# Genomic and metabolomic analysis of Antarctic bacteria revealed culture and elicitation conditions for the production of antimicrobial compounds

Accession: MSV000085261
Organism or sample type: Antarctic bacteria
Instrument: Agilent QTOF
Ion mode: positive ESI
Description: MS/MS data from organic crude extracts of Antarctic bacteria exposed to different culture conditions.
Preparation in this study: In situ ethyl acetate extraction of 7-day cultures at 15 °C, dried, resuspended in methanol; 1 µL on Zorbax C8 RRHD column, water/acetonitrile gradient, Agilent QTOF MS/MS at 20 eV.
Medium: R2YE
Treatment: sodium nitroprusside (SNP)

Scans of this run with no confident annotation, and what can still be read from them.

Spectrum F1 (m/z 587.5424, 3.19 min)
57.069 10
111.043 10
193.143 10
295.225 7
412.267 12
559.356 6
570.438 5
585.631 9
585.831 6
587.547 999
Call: The ion is C36H72N2NaO2+. Another ion of the same compound would help confirm this.

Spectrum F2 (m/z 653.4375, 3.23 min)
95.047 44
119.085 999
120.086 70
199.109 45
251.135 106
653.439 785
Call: Ion formula probably C40H61O7+. Another ion of the same compound would help confirm this.

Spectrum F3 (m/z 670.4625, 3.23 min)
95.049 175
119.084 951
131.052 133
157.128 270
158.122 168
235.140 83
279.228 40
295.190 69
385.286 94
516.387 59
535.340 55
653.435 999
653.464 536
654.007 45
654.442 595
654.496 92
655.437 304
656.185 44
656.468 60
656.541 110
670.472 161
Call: Ion formula probably C40H64NO7+. This scan alone may not settle the call.

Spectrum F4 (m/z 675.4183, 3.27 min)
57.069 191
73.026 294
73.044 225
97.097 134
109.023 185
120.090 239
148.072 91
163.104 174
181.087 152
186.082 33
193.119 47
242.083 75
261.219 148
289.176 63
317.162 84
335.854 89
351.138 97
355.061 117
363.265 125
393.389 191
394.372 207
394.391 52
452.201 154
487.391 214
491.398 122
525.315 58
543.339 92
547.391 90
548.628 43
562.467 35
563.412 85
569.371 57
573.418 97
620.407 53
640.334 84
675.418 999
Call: Ion formula probably C40H60NaO7+. This scan alone may not settle the call.

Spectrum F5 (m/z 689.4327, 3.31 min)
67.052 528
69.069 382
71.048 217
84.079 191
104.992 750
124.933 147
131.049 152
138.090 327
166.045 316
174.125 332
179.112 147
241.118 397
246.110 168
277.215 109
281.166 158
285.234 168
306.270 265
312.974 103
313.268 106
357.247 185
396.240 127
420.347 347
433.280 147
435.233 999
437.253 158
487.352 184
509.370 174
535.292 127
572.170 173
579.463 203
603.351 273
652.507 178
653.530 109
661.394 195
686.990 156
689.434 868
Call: Neutral losses: C6H12O6 to 509.370. Small ions: 69.069 C5H9+.

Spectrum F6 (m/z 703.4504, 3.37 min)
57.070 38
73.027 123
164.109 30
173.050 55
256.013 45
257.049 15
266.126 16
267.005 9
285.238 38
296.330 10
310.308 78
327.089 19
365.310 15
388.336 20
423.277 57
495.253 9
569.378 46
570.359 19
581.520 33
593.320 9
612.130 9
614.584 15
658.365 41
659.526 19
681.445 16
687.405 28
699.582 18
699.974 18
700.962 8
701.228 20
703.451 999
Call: Ion formula probably C42H64NaO7+. This scan alone may not settle the call.

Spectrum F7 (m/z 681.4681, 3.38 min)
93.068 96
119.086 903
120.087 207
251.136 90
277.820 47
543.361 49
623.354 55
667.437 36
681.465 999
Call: Ion formula probably C35H70O10P+.

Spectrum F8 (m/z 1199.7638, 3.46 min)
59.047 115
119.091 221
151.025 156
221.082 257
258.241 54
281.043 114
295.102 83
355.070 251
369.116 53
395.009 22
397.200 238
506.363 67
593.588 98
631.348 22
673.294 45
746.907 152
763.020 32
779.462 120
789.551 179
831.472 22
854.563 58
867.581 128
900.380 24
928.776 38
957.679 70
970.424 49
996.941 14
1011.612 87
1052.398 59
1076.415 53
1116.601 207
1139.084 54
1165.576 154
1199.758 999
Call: [M+Na]+ of C73H108O12, probably Antioxidant 1010, CC(C)(C)c1cc(CCC(=O)OCC(COC(=O)CCc2cc(C(C)(C)C)c(O)c(C(C)(C)C)c2)(COC(=O)CCc2cc(C(C)(C)C)c(O)c(C(C)(C)C)c2)COC(=O)CCc2cc(C(C)(C)C)c(O)c(C(C)(C)C)c2)cc(C(C)(C)C)c1O. Class: Carboxylic acids and derivatives. This scan alone may not settle the call.
Chance of each structure for C73H108O12 [M+Na]+: Antioxidant 1010, CC(C)(C)c1cc(CCC(=O)OCC(COC(=O)CCc2cc(C(C)(C)C)c(O)c(C(C)(C)C)c2)(COC(=O)CCc2cc(C(C)(C)C)c(O)c(C(C)(C)C)c2)COC(=O)CCc2cc(C(C)(C)C)c(O)c(C(C)(C)C)c2)cc(C(C)(C)C)c1O (86%); none of these (14%)

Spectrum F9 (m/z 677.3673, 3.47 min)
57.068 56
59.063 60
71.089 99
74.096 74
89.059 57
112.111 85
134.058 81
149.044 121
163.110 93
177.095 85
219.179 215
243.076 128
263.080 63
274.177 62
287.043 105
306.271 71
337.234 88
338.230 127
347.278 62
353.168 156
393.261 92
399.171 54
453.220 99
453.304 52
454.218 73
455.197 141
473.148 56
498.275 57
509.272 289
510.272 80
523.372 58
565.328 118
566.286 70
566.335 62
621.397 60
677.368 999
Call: Ion formula probably C41H49N4O5+. This scan alone may not settle the call.

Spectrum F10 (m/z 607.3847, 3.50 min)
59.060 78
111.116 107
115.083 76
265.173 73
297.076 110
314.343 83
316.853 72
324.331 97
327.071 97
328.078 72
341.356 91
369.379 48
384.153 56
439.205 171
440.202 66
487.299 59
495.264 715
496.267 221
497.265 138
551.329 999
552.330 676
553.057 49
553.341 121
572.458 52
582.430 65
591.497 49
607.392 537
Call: Likely formula C38H55O4P ([M+H]+, ion C38H56O4P+).
Chance of each structure for C38H55O4P [M+H]+: CC(C)(C)c1ccc(OP(=O)(Oc2ccc(C(C)(C)C)cc2C(C)(C)C)Oc2ccc(C(C)(C)C)cc2C(C)(C)C)cc1 (in silico) (17%); (2-tert-butylphenyl) bis(2,4-ditert-butylphenyl) phosphate, CC(C)(C)c1ccc(OP(=O)(Oc2ccccc2C(C)(C)C)Oc2ccc(C(C)(C)C)cc2C(C)(C)C)c(C(C)(C)C)c1 (3%); none of these (80%)

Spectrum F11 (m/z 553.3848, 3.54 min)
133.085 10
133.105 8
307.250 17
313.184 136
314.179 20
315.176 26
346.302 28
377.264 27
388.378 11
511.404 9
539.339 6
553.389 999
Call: Ion formula probably C33H54NaO5+. This scan alone may not settle the call.

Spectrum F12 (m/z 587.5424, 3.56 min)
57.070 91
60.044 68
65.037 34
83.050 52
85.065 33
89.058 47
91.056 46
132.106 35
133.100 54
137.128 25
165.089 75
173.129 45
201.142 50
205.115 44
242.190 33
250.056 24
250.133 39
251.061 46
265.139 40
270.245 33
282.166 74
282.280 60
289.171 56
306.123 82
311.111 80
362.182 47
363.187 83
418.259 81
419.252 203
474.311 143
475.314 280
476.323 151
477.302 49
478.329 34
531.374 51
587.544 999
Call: Small ions: 89.058 C4H9O2+, 60.044 C2H6NO+, 57.070 C4H9+. Commonly read as 89.058 (polyethylene glycol unit), though other structures fit.

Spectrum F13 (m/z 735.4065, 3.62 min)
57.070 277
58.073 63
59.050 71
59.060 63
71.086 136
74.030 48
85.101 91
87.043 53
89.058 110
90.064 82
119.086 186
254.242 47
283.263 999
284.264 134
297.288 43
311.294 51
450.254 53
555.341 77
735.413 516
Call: Small ions: 119.086 C9H11+, 89.058 C4H9O2+, 85.101 C6H13+, 71.086 C5H11+, 57.070 C4H9+.

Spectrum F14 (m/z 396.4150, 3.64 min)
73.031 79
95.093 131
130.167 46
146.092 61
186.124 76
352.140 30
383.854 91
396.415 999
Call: Ion formula probably C26H54NO+. This scan alone may not settle the call.

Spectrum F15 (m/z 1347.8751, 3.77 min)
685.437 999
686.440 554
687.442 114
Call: The ion is C84H126NaO8P2+. Another ion of the same compound would help confirm this. Much of the strong signal is not assigned to this ion.

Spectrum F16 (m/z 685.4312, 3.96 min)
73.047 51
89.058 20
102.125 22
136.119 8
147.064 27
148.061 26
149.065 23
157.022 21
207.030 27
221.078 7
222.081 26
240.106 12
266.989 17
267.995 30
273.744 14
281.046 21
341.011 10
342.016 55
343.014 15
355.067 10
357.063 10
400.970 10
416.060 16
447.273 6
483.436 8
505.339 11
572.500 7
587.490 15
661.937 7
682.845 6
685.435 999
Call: Ion formula probably C42H63NaO4P+. Another ion of the same compound would help confirm this.
